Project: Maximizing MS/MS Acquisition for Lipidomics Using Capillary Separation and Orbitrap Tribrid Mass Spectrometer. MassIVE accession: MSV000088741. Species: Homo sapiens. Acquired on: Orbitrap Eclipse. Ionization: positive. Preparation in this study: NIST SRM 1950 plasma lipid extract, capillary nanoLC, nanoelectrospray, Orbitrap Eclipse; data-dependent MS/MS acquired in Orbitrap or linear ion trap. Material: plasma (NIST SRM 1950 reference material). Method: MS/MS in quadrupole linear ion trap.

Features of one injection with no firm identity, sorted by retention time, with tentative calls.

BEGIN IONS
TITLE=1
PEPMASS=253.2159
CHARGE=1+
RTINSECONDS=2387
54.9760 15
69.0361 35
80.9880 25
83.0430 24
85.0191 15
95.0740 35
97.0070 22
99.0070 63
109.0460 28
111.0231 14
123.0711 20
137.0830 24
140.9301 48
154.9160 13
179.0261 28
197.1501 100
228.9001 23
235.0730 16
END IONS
No formula scored well. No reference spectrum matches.

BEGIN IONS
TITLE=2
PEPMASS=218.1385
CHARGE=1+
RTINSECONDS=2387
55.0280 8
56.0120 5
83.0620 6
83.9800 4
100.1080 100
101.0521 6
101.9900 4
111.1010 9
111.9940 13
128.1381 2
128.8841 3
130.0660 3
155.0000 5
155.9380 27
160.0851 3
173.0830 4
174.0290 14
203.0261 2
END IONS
Ion formula probably C10H20NO4+. Much of the strong signal is not assigned to this ion.

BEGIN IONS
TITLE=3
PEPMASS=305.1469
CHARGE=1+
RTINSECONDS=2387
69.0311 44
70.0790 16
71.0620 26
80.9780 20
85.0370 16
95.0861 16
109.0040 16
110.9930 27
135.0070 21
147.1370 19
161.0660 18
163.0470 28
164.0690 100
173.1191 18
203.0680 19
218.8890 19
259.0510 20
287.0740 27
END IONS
Ion formula probably C14H22N2NaO4+. This ion alone may not settle the call.

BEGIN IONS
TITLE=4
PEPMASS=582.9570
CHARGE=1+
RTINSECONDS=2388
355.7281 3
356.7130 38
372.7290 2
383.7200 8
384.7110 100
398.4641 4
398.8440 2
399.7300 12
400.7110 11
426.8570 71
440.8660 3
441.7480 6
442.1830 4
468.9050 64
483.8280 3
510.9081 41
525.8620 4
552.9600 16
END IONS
Reads as inorganic or metal-containing ion.

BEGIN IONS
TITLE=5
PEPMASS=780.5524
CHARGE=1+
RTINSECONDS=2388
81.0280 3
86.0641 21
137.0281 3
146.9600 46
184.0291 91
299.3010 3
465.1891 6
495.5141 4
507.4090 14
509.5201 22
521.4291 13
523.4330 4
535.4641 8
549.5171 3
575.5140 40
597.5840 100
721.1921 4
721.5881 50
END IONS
Ion formula probably C44H79NO8P+. This scan alone may not settle the call.

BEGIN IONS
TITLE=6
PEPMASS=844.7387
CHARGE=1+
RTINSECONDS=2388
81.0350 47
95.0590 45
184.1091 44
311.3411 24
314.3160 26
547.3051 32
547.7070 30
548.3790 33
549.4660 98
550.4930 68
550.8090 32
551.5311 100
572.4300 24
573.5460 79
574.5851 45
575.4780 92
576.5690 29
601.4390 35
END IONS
Ion formula probably C53H98NO6+. Much of the strong signal is not assigned to this ion.

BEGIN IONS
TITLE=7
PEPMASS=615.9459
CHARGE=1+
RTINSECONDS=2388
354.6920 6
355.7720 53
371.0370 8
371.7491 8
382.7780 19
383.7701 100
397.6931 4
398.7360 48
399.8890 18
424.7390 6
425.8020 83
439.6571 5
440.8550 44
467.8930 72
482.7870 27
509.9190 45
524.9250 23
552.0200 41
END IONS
Reads as inorganic or metal-containing ion.

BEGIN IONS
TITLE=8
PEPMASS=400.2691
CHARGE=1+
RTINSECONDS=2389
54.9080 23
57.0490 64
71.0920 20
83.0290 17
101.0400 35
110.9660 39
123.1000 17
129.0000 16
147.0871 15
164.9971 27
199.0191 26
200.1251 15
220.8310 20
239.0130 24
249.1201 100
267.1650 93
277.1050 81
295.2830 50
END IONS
Ion formula probably C21H38NO6+. This scan alone may not settle the call. Much of the strong signal is not assigned to this ion.

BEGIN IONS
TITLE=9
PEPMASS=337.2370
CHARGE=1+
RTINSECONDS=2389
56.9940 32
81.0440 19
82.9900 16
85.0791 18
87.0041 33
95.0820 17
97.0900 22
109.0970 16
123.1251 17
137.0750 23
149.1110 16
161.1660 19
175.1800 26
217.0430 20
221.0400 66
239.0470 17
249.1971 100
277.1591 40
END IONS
Ion formula probably C20H33O4+. This scan alone may not settle the call. Much of the strong signal is not assigned to this ion.

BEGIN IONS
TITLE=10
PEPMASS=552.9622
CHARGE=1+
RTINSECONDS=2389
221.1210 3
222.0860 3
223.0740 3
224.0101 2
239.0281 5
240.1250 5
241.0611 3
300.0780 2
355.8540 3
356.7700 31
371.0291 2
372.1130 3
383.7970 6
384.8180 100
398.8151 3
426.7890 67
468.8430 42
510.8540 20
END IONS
Reads as inorganic or metal-containing ion.

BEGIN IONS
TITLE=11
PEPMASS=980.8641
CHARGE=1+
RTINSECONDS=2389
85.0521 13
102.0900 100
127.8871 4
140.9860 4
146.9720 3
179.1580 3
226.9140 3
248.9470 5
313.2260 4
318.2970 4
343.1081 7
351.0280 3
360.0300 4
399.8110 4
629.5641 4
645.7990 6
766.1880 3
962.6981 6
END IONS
Ion formula probably C63H114NO6+.

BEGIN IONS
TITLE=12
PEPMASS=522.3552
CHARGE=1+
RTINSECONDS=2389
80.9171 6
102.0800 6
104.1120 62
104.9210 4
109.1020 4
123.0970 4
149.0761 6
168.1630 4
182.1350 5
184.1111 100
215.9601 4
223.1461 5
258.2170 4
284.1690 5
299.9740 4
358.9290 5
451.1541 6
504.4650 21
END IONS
Ion formula probably C26H53NO7P+. This scan alone may not settle the call.

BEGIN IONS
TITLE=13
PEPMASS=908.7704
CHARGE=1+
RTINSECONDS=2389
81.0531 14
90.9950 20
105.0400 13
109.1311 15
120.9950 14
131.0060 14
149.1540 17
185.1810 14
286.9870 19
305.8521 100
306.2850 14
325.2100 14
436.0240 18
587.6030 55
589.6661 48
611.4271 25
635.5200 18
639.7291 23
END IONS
Ion formula probably C58H102NO6+. Much of the strong signal is not assigned to this ion.

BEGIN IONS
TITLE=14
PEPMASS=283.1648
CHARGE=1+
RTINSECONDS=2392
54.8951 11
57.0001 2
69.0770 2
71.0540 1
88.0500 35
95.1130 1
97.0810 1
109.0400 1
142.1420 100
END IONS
Ion formula probably C14H23N2O4+. This scan alone may not settle the call. Much of the strong signal is not assigned to this ion.

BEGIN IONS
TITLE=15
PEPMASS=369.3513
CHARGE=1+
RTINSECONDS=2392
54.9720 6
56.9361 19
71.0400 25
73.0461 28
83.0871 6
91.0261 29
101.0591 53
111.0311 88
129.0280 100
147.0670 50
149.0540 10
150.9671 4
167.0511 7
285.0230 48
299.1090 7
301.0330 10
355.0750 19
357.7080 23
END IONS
Ion formula probably C27H45+. May be an in-source fragment. Much of the strong signal is not assigned to this ion.

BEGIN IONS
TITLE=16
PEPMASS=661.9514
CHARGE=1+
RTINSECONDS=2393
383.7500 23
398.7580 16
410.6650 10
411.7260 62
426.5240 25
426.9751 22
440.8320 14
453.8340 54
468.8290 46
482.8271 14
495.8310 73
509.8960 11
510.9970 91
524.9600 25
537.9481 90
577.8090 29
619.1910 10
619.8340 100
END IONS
Reads as inorganic or metal-containing ion.

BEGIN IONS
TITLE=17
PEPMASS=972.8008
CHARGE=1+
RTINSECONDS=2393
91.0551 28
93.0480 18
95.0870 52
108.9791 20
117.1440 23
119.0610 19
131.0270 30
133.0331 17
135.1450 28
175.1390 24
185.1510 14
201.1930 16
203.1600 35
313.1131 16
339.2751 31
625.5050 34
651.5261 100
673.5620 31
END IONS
Ion formula probably C63H106NO6+. Much of the strong signal is not assigned to this ion.

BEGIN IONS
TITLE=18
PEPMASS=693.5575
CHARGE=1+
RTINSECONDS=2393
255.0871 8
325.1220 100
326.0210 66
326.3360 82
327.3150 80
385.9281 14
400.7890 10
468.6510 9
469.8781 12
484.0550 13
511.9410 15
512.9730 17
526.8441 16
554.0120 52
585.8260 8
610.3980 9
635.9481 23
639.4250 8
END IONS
Ion formula probably C47H74NaO2+. This scan alone may not settle the call. Much of the strong signal is not assigned to this ion.

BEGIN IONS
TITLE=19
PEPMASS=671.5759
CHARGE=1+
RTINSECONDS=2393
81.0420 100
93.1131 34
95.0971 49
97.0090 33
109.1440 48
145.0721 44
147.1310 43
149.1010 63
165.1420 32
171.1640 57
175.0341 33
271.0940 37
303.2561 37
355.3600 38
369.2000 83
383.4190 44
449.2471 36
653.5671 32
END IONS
Ion formula probably C47H75O2+. This ion alone may not settle the call.

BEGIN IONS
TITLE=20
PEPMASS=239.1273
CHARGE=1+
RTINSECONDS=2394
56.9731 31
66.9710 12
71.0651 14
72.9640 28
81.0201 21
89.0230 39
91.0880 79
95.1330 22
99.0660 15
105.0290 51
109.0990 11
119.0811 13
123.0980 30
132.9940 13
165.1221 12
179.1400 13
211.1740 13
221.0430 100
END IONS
No formula scored well. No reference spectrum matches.

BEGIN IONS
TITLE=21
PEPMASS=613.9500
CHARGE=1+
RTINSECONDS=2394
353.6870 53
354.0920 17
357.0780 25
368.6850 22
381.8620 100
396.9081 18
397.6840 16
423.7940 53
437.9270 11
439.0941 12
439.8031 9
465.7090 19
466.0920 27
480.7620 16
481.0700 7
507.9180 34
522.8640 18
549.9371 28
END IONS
Reads as inorganic or metal-containing ion.

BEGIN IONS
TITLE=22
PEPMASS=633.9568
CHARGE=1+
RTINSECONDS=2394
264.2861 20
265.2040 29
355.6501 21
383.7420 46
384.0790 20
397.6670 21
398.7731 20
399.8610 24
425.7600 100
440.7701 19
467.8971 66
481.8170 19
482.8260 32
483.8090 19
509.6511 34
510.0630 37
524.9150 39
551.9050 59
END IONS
Reads as inorganic or metal-containing ion.

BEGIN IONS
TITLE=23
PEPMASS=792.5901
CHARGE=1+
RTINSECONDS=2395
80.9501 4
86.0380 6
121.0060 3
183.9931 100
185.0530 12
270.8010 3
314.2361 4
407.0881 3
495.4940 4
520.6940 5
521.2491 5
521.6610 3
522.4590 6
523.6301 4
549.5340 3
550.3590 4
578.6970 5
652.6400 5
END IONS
Ion formula probably C46H83NO7P+.

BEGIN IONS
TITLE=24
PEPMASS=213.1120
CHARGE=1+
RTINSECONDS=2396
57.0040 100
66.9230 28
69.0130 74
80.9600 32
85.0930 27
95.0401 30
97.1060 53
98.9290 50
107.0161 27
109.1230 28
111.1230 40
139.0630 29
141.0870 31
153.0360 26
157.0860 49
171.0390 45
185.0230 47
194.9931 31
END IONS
No formula scored well. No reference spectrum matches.

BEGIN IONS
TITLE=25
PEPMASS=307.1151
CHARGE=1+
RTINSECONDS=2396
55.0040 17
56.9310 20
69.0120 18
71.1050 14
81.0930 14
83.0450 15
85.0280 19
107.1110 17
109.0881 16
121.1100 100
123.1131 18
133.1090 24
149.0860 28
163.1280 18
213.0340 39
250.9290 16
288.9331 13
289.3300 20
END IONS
Ion formula probably C14H20NaO6+. This ion alone may not settle the call. Much of the strong signal is not assigned to this ion.
